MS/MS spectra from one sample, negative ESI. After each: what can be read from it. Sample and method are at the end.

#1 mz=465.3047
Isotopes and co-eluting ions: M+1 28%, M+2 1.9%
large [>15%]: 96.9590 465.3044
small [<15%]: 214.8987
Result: The ion is C27H45O4S-. It comes off at 368 s.

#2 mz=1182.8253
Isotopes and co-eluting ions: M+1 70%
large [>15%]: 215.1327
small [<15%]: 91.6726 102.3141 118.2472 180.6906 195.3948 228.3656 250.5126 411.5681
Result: Best ion formula, uncertain: C62H108N11O11-. Another ion of the same compound would help confirm this. It comes off at 369 s.
Peak formulas, by exact mass: 215.1327 C14H17NO-•

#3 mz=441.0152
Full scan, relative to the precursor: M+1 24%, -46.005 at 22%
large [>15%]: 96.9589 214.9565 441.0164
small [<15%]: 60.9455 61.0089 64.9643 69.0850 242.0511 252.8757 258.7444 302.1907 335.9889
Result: Reads as inorganic or metal-containing ion. It comes off at 375 s.

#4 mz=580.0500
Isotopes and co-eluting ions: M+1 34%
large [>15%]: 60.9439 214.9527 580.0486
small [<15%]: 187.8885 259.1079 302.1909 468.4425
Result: Reads as inorganic or metal-containing ion. It comes off at 375 s.

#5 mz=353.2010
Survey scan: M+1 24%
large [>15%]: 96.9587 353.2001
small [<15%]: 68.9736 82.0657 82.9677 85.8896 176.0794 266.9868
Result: The ion is C16H33O6S-. Another ion of the same compound would help confirm this. It comes off at 377 s.

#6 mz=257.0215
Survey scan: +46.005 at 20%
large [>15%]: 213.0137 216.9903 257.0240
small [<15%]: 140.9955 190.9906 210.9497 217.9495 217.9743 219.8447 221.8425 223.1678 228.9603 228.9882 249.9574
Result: Likely nickel adduct ion: NiC6H16N2O3Cl-. A better scan would help confirm this. It comes off at 379 s.

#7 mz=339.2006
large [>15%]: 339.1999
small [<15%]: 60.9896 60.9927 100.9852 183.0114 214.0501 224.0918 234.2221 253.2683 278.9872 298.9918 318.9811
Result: Best ion formula, uncertain: C19H31O3S-. This spectrum alone may not be enough to confirm it. It comes off at 381 s.

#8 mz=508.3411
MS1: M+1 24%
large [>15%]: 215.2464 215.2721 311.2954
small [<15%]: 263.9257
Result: A weak lead: LPE 20:0, C25H52NO7P, [M-H]-. It comes off at 381 s.
Peak formulas, by exact mass: 311.2954 C20H39O2-

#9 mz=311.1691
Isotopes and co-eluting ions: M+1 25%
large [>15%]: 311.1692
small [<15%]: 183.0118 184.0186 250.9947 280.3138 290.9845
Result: The ion is C17H27O3S-. It comes off at 383 s.

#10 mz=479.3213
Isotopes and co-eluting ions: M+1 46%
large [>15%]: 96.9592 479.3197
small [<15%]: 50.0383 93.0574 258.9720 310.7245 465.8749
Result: Best ion formula, uncertain: C28H47O4S-. It comes off at 385 s.

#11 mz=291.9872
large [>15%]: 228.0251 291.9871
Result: Best ion formula, uncertain: C8H4F6NO2S-. It comes off at 395 s.

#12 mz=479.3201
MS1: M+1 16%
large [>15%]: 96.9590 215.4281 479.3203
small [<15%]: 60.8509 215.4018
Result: Best ion formula, uncertain: C28H47O4S-. A better scan would help confirm this. It comes off at 397 s.

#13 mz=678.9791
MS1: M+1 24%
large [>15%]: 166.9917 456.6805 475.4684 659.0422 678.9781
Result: Reads as inorganic or metal-containing ion. A better scan would help confirm this. It comes off at 400 s.

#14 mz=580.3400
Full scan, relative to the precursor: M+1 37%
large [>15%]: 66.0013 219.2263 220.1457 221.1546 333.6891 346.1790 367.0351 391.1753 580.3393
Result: Best ion formula, uncertain: C33H46N3O6-. It comes off at 409 s.
Peak formulas, by exact mass: 220.1457 C12H18N3O-; 221.1546 C14H21O2-; 346.1790 C18H24N3O4-; 391.1753 C19H25N3O6-•; 580.3393 C33H46N3O6- (precursor)

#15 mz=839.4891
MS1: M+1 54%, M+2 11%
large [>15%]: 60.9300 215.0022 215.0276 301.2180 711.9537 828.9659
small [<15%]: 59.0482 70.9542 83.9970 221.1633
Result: The ion is C48H72O10P-. A better scan would help confirm this. Much of the strong signal is not assigned to this ion. It comes off at 411 s.

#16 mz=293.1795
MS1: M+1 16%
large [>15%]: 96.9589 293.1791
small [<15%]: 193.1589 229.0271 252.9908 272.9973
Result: Likely formula C14H30O4S ([M-H]-, ion C14H29O4S-). It comes off at 411 s.

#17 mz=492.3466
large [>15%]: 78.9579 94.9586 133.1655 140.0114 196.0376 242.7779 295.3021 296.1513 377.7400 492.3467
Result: Best ion formula, uncertain: C25H51NO6P-. This spectrum alone may not be enough to confirm it. It comes off at 412 s.

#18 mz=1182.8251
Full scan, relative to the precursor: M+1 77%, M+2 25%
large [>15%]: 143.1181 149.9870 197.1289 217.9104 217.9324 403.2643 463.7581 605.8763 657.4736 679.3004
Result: Best ion formula, uncertain: C62H108N11O11-. Another ion of the same compound would help confirm this. Much of the strong signal is not assigned to this ion. It comes off at 413 s.

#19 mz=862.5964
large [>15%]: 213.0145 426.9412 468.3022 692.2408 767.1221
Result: Best ion formula, uncertain: C49H85NO9P-. The spectrum may be mixed. It comes off at 417 s.

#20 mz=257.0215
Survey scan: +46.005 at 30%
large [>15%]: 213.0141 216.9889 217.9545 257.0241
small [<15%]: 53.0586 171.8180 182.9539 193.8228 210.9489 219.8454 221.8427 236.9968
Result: Likely nickel adduct ion: NiC6H16N2O3Cl-. A better scan would help confirm this. It comes off at 424 s.

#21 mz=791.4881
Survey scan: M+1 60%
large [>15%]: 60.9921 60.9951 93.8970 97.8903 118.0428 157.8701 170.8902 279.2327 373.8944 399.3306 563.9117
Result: Best ion formula, uncertain: C44H72O10P-. It comes off at 428 s.

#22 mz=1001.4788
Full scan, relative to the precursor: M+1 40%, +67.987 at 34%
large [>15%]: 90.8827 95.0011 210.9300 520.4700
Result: Best ion formula, uncertain: C47H80NaO17P2-. Another ion of the same compound would help confirm this. Much of the strong signal is not assigned to this ion. It comes off at 428 s.

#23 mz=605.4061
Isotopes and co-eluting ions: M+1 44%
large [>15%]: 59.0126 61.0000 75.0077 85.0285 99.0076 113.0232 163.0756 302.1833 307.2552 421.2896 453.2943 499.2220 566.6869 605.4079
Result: Best ion formula, uncertain: C35H57O8-. A better scan would help confirm this. It comes off at 433 s.

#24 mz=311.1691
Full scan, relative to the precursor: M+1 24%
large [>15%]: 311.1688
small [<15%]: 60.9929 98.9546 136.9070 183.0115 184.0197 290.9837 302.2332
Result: The ion is C17H27O3S-. It comes off at 438 s.

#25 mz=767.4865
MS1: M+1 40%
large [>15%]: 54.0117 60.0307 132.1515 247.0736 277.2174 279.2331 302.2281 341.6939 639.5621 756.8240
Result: Best ion formula, uncertain: C42H72O10P-. It comes off at 438 s.

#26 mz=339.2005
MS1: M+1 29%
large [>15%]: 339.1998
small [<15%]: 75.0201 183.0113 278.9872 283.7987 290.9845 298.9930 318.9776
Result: Likely formula C19H32O3S ([M-H]-, ion C19H31O3S-). It comes off at 438 s.

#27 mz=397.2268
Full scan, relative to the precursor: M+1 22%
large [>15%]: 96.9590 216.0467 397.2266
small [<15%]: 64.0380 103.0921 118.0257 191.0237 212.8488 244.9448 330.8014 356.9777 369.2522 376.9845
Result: The ion is C18H37O7S-. Another ion of the same compound would help confirm this. It comes off at 440 s.

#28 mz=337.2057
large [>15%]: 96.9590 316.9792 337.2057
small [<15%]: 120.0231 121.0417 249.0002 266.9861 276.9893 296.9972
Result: The ion is C16H33O5S-. It comes off at 441 s.

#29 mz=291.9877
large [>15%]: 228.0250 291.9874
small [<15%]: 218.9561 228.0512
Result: The ion is C8H4F6NO2S-. A better scan would help confirm this. It comes off at 442 s.

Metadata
Source: Mus musculus
MS platform: Thermo Q Exactive HF-X Orbitrap
Extract: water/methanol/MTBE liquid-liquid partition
Material: liver
Strain: C57BL/6J
Genotype: wild type
Method: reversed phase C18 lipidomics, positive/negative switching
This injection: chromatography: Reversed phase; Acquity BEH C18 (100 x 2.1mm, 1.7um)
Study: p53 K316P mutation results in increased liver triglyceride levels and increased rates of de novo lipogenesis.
